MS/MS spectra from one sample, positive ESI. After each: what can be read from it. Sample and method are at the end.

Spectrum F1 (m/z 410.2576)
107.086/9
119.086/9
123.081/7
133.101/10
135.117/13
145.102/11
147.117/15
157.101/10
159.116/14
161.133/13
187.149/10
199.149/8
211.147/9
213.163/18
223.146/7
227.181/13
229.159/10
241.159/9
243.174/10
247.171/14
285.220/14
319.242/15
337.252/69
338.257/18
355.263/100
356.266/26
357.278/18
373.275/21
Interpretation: Small ions: 161.133 C12H17+, 159.116 C12H15+, 157.101 C12H13+, 147.117 C11H15+, 145.102 C11H13+, 135.117 C10H15+, 133.101 C10H13+, 123.081 C8H11O+, 119.086 C9H11+. RT 370 s.

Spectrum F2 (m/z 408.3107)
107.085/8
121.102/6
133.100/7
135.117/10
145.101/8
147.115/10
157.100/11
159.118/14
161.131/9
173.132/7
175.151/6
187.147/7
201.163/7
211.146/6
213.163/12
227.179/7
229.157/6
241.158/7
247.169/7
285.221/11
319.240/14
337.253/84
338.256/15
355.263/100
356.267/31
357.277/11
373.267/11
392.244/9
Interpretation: Tentatively 7alpha-hydroxy-3-oxo-5beta-cholan-24-oate, CC(CCC(=O)O)C1CCC2C3C(O)CC4CC(=O)CCC4(C)C3CCC12C or a related isomer (C24H38O4, [M+NH4]+). Likely class: Steroids and steroid derivatives. This scan alone may not settle the call. RT 370 s.
Fragment ions: 107.085 C8H11+; 121.102 C9H13+; 133.100 C10H13+; 135.117 C10H15+; 145.101 C11H13+; 157.100 C12H13+; 159.118 C12H15+; 173.132 C13H17+; 201.163 C15H21+; 247.169 C16H23O2+; 337.253 C24H33O+ loss of H9NO3; 355.263 C24H35O2+ loss of 2 H2O + NH3
Chance of each structure for C24H38O4 [M+NH4]+: 30% Apocholic acid, CC(CCC(=O)O)C1CCC2=C3CCC4CC(O)CCC4(C)C3CC(O)C21C; 10% 7alpha-hydroxy-3-oxo-5beta-cholan-24-oate, CC(CCC(=O)O)C1CCC2C3C(O)CC4CC(=O)CCC4(C)C3CCC12C; 60% other

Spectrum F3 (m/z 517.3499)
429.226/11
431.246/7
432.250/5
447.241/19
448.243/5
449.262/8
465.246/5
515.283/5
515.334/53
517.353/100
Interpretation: Tentative composition C29H50NaO6+. This scan alone may not settle the call. RT 372 s.

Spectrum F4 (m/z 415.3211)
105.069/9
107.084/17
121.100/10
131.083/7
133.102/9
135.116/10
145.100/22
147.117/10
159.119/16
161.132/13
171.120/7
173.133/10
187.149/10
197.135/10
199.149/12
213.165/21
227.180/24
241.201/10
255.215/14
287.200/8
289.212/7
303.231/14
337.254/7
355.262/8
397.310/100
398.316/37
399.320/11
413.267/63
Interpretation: [M+H-2H2O]+ of C27H46O5; probably trihydroxycholestanoic acid, CC(CCCC(C)C1CCC2C3C(O)CC4CC(O)CCC4(C)C3CC(O)C12C)C(=O)O or a near isomer. Likely class: Steroids and steroid derivatives. RT 373 s.
Fragment ions: 105.069 C8H9+; 121.100 C9H13+; 133.102 C10H13+; 147.117 C11H15+; 161.132 C12H17+; 173.133 C13H17+; 187.149 C14H19+; 199.149 C15H19+; 213.165 C16H21+; 227.180 C17H23+; 287.200 C19H27O2+; 303.231 C20H31O2+; 337.254 C24H33O+ loss of C3H10O2; 397.310 C27H41O2+ loss of H2O
Chance of each structure for C27H46O5 [M+H-2H2O]+: 20% trihydroxycholestanoic acid, CC(CCCC(C)C1CCC2C3C(O)CC4CC(O)CCC4(C)C3CC(O)C12C)C(=O)O; 6% CC(CCCC(C)C1CC(O)C2C3C(O)CC4CC(O)CCC4(C)C3CCC12C)C(=O)O; 4% CCC1C(O)C2C(CC(O)C3(C)C(C(C)CC(C)C(=O)O)CCC23)C2(C)CCC(O)CC12; 70% other

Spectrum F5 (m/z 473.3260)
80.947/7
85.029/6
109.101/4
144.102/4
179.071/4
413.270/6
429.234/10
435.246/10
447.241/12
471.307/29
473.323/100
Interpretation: Tentative composition C27H46NaO5+. This scan alone may not settle the call. RT 373 s.

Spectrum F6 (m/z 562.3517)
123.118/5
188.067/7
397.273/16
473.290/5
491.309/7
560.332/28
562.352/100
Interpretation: The ion is C33H49NNaO5+. This scan alone may not settle the call. RT 386 s.

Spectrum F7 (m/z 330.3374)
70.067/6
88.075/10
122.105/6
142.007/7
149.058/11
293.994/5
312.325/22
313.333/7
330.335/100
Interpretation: Tentative composition C20H44NO2+. RT 392 s.

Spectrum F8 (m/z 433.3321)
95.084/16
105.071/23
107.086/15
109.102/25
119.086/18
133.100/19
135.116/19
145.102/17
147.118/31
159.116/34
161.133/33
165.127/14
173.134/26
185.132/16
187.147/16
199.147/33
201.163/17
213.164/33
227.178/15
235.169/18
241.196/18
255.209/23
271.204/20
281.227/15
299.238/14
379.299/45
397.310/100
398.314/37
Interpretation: [M+H-H2O]+ of C27H46O5; probably trihydroxycholestanoic acid, CC(CCCC(C)C1CCC2C3C(O)CC4CC(O)CCC4(C)C3CC(O)C12C)C(=O)O or a near isomer. Likely class: Steroids and steroid derivatives. RT 399 s.
Fragment ions: 105.071 C8H9+; 107.086 C8H11+; 109.102 C8H13+; 119.086 C9H11+; 133.100 C10H13+; 145.102 C11H13+; 147.118 C11H15+; 159.116 C12H15+; 161.133 C12H17+; 165.127 C11H17O+; 173.134 C13H17+; 185.132 C14H17+; 201.163 C15H21+; 213.164 C16H21+; 235.169 C15H23O2+; 299.238 C21H31O+; 379.299 C27H39O+ loss of 3 H2O; 397.310 C27H41O2+ loss of 2 H2O
Chance of each structure: 13% trihydroxycholestanoic acid, CC(CCCC(C)C1CCC2C3C(O)CC4CC(O)CCC4(C)C3CC(O)C12C)C(=O)O as [M+H-H2O]+; 4% 3beta,7alpha-Dihydroxy-5-cholestenoate, CC(CCCC(C)C1CCC2C3C(O)C=C4CC(O)CCC4(C)C3CCC12C)C(=O)O as [M+H]+; 4% 3beta,4beta-dihydroxycholest-5-en-26-oate, CC(CCCC(C)C1CCC2C3CC=C4C(O)C(O)CCC4(C)C3CCC12C)C(=O)O as [M+H]+; 79% other

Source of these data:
Sample origin: Acinonyx jubatus
Instrument: maXis
Preparation in this study: Fecal samples dried, extracted with cold 50% methanol, homogenized and centrifuged. UHPLC with a Kinetex C18 column, water/acetonitrile with 0.1% formic acid gradient, Bruker maXis Q-TOF, positive mode data-dependent MS/MS.
Sample metadata: material: feces; extract: 50% methanol; method: C18 UHPLC, maXis Q-TOF, positive mode; treatment: diet transition phase 1
Study: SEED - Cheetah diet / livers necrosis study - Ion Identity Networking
Keywords: cheetah, liver, diet, food, fecal
